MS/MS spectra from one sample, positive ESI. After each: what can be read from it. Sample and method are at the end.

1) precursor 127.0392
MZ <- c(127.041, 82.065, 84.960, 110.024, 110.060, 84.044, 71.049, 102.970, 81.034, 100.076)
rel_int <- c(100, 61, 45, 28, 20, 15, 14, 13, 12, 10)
Precursor loses CH2O2 to 81.034. No confident formula. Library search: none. It comes off at 188 s.

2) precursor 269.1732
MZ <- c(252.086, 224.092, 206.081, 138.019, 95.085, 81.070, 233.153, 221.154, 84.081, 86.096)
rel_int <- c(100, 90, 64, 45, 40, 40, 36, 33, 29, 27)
Precursor loses 2 H2O to 233.153. Small ions: 95.085 C7H11+, 86.096 C5H12N+, 84.081 C5H10N+, 81.070 C6H9+. No confident formula. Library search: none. It comes off at 188 s.

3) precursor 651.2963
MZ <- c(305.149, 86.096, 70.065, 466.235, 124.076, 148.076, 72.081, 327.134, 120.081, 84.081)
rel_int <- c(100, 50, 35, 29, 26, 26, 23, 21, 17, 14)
ann <- c("C16H21N2O4+", "C5H12N+", "C4H8N+", NA, "C7H10NO+", "C9H10NO+", "C4H10N+", "C18H19N2O4+", "C8H10N+", "C5H10N+")
Ion formula probably C34H43N4O9+. A better scan would help confirm this. It comes off at 189 s.

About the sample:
Organism or sample type: Mus musculus
Instrument: Q-Exactive
Preparation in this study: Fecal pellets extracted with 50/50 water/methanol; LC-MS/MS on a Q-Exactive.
Time: collection 1
Medium: high-fat diet
Dose: 4 weeks
Cage: 10
Setting: In chamber
Genotype: LDLR knockout
Treatment: intermittent hypoxia (IHH)
Extract: 50/50 water/methanol
Latitude and longitude as deposited: 32.84 N, 117.26 W
Material: feces
Title: Mouse Fecal Metabolites
Keywords: Mouse, Fecal, Feces
